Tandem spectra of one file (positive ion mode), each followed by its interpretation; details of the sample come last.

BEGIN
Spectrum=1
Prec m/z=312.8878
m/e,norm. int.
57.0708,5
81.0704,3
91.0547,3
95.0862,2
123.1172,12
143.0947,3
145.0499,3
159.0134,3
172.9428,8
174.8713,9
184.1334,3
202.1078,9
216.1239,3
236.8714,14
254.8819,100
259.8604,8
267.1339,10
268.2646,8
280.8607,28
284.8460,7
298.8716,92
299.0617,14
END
Likely inorganic or metal-containing ion. A better scan would help confirm this. Confidence 0.78. Observed at 35 s.

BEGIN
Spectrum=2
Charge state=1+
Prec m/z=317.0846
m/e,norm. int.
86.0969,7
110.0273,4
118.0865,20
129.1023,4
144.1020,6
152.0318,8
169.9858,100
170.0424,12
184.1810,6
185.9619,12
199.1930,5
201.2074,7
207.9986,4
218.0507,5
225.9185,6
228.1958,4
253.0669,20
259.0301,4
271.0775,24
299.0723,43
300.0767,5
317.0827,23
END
Small ions: 86.0969 C5H12N+. No confident formula. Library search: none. Observed at 51 s.

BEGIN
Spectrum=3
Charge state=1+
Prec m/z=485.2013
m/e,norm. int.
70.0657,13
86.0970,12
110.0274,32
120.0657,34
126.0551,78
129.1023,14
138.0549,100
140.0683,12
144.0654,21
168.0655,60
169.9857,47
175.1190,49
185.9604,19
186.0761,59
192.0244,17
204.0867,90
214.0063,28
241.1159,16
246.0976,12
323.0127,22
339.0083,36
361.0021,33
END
Small ions: 129.1023 C6H13N2O+, 126.0551 C6H8NO2+, 120.0657 C4H10NO3+, 86.0970 C5H12N+, 70.0657 C4H8N+. No confident formula. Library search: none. Observed at 50 s.

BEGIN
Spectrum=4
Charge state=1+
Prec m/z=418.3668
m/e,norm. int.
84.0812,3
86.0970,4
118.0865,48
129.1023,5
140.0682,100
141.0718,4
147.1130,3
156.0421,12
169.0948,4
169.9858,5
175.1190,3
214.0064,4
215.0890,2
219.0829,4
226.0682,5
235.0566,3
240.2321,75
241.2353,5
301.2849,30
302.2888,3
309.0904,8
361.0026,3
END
Small ions: 129.1023 C6H13N2O+, 118.0865 C5H12NO2+. No confident formula. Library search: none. Observed at 48 s.

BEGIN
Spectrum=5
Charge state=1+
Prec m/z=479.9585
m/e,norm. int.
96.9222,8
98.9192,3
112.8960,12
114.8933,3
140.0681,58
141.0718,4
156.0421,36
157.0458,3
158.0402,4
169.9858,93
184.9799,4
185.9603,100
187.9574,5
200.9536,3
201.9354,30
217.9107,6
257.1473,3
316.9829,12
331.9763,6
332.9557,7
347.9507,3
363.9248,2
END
Likely inorganic or metal-containing ion. Confidence 0.80. Observed at 38 s.

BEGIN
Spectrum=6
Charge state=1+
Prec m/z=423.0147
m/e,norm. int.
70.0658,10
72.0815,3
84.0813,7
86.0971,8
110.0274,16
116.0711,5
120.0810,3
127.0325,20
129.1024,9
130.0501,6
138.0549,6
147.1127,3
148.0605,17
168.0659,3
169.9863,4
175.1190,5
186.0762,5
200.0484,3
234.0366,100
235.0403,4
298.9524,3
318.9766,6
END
Small ions: 138.0549 C7H8NO2+, 130.0501 C5H8NO3+, 129.1024 C6H13N2O+, 86.0971 C5H12N+, 84.0813 C5H10N+, 70.0658 C4H8N+. No confident formula. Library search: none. Observed at 53 s.

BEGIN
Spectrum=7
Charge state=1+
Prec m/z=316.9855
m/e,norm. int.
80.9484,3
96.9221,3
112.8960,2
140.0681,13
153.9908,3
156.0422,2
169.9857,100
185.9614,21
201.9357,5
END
Candidate ion formulas, none certain: C13H8Cl2N2NaO2+ (score 0.20, explains 68%). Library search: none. Observed at 37 s.

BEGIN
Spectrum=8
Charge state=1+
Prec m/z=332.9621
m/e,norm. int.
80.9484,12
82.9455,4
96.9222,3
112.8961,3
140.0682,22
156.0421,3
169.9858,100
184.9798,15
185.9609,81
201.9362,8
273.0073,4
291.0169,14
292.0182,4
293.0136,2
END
Likely inorganic or metal-containing ion. Confidence 0.80. Observed at 37 s.

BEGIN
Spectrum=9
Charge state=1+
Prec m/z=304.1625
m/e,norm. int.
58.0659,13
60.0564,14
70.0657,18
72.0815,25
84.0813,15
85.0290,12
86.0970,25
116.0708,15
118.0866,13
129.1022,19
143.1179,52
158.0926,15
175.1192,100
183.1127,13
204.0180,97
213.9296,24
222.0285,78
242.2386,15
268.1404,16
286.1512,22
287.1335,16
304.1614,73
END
Best ion formula, uncertain: C11H22N5O5+. A better scan would help confirm this. Confidence 0.69. Observed at 53 s.
Peaks:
- m/z 58.0659 C3H8N+
- m/z 70.0657 C4H8N+
- m/z 72.0815 C4H10N+
- m/z 84.0813 C5H10N+
- m/z 85.0290 C4H5O2+
- m/z 86.0970 C5H12N+
- m/z 116.0708 C5H10NO2+ (C6H12N4O3 lost)
- m/z 118.0866 C5H12NO2+ (C6H10N4O3 lost)
- m/z 129.1022 C6H13N2O+ (C5H9N3O4 lost)
- m/z 143.1179 C7H15N2O+ (C4H7N3O4 lost)
- m/z 158.0926 C6H12N3O2+ (C5H10N2O3 lost)
- m/z 175.1192 C6H15N4O2+ (C5H7NO3 lost)
- m/z 183.1127 C9H15N2O2+ (C2H7N3O3 lost)
- m/z 268.1404 C11H18N5O3+ (2 H2O lost)
- m/z 286.1512 C11H20N5O4+ (H2O lost)
- m/z 304.1614 precursor

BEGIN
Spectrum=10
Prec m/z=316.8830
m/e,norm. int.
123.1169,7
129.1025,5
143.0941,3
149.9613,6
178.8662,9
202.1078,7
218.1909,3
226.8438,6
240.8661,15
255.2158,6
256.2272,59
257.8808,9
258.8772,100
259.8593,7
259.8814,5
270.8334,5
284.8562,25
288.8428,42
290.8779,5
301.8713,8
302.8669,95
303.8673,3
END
Likely inorganic or metal-containing ion. Confidence 0.80. Observed at 34 s.

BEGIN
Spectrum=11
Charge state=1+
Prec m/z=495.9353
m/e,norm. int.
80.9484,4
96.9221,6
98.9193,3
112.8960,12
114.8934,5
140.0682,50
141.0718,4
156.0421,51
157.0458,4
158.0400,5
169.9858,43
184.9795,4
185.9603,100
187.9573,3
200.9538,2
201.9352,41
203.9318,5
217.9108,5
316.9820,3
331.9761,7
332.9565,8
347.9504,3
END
Likely inorganic or metal-containing ion. Confidence 0.80. Observed at 38 s.

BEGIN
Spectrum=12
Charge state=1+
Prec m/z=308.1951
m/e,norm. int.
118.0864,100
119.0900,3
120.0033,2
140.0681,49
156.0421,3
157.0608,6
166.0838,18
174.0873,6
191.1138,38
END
Best ion formula, uncertain: C16H26N3O3+. Much of the strong signal is not assigned to this ion. Observed at 46 s.

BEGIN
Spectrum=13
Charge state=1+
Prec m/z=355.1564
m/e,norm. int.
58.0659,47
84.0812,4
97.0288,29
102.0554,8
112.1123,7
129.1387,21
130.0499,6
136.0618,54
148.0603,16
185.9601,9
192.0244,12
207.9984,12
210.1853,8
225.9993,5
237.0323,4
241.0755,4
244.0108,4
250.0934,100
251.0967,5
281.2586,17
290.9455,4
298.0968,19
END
Likely S-Adenosylmethioninamine, C[S+](CCCN)CC1OC(n2cnc3c(N)ncnc32)C(O)C1O (C14H23N6O3S, [M]+). Confidence 0.72. Observed at 52 s.
Peaks:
- m/z 58.0659 C3H8N+
- m/z 84.0812 C5H10N+
- m/z 97.0288 C5H5O2+
- m/z 102.0554 C4H8NO2+
- m/z 112.1123 C7H14N+
- m/z 129.1387 C7H17N2+
- m/z 130.0499 C5H8NO3+
- m/z 136.0618 C5H6N5+ protonated adenine
- m/z 192.0244 C10H8O2S+•
- m/z 250.0934 C10H12N5O3+ (C4H11NS lost)
Ranked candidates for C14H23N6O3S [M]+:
- S-Adenosylmethioninamine, C[S+](CCCN)CC1OC(n2cnc3c(N)ncnc32)C(O)C1O (72%)
- not listed (28%)

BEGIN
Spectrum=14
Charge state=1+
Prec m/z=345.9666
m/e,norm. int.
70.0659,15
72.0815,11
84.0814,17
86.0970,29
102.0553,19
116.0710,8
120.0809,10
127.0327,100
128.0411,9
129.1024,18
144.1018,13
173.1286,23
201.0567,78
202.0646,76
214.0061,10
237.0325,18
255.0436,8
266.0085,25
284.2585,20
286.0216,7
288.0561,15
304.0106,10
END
Small ions: 129.1024 C6H13N2O+, 120.0809 C8H10N+, 116.0710 C5H10NO2+, 102.0553 C4H8NO2+, 86.0970 C5H12N+, 84.0814 C5H10N+. Commonly read as 86.0970 (leucine or isoleucine immonium), 84.0814 (lysine or pipecolate immonium), though other structures fit. No confident formula. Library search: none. Observed at 54 s.

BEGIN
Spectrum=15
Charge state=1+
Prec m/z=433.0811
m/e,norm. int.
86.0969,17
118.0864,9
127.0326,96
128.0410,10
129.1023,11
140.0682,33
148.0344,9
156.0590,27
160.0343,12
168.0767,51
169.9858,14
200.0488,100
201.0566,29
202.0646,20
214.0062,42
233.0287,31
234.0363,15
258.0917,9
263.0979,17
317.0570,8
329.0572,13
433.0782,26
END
Small ions: 129.1023 C6H13N2O+, 118.0864 C5H12NO2+, 86.0969 C5H12N+. Commonly read as 86.0969 (leucine or isoleucine immonium), though other structures fit. No confident formula. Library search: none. Observed at 50 s.

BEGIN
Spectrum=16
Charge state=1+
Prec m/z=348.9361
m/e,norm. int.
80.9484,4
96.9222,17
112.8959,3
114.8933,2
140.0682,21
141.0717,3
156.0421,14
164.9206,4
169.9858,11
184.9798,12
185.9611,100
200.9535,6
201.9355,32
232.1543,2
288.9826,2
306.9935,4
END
Likely inorganic or metal-containing ion. Confidence 0.80. Observed at 39 s.

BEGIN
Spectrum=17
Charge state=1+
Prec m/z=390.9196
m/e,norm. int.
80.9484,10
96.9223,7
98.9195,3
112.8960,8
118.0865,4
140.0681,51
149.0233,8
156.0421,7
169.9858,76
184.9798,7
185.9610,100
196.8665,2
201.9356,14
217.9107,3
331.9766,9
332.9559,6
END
Likely inorganic or metal-containing ion. Confidence 0.80. Observed at 39 s.

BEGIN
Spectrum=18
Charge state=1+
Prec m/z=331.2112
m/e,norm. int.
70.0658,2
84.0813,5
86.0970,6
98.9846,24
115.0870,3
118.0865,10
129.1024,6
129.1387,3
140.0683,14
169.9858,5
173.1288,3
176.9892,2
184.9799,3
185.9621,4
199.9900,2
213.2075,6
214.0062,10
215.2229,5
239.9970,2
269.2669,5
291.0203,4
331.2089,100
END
Small ions: 173.1288 C8H17N2O2+, 129.1387 C7H17N2+, 129.1024 C6H13N2O+, 118.0865 C5H12NO2+, 115.0870 C5H11N2O+, 86.0970 C5H12N+, 84.0813 C5H10N+, 70.0658 C4H8N+. Commonly read as 86.0970 (leucine or isoleucine immonium), 84.0813 (lysine or pipecolate immonium), though other structures fit. No confident formula. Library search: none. Observed at 51 s.

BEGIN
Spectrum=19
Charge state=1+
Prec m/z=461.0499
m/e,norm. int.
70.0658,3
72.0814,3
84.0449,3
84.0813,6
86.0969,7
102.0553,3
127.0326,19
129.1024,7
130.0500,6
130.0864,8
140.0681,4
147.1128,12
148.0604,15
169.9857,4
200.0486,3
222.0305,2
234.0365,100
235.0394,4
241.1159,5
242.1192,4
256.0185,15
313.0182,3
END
Small ions: 147.1128 C6H15N2O2+, 130.0864 C6H12NO2+, 130.0500 C5H8NO3+, 129.1024 C6H13N2O+, 86.0969 C5H12N+, 84.0813 C5H10N+. No confident formula. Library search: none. Observed at 51 s.

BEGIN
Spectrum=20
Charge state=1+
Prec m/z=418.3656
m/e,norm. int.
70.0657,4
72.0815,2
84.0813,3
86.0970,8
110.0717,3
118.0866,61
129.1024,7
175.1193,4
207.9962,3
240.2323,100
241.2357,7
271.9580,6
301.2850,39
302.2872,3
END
Small ions: 129.1024 C6H13N2O+, 118.0866 C5H12NO2+, 86.0970 C5H12N+. No confident formula. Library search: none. Observed at 54 s.

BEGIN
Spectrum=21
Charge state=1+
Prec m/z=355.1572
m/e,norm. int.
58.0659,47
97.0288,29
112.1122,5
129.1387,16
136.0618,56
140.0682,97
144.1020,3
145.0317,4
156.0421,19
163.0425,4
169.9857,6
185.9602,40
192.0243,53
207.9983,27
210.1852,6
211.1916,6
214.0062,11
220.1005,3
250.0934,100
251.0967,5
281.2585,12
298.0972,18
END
Small ions: 136.0618 C5H6N5+, 129.1387 C7H17N2+, 97.0288 C5H5O2+. Commonly read as 136.0618 (protonated adenine), though other structures fit. No confident formula. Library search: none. Observed at 47 s.

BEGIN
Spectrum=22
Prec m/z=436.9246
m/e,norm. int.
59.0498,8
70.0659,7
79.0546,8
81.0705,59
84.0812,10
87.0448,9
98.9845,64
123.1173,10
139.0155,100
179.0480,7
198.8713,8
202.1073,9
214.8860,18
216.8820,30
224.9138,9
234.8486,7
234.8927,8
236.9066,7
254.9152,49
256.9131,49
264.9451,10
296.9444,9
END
Likely inorganic or metal-containing ion. Confidence 0.80. Observed at 35 s.

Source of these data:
Source: Bathymodiolus gladius
MS platform: Q Exactive
Preparation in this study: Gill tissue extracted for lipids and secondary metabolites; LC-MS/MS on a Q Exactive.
Material: gill tissue
Data set: Bathymodiolus comp
Keywords: metabolomics
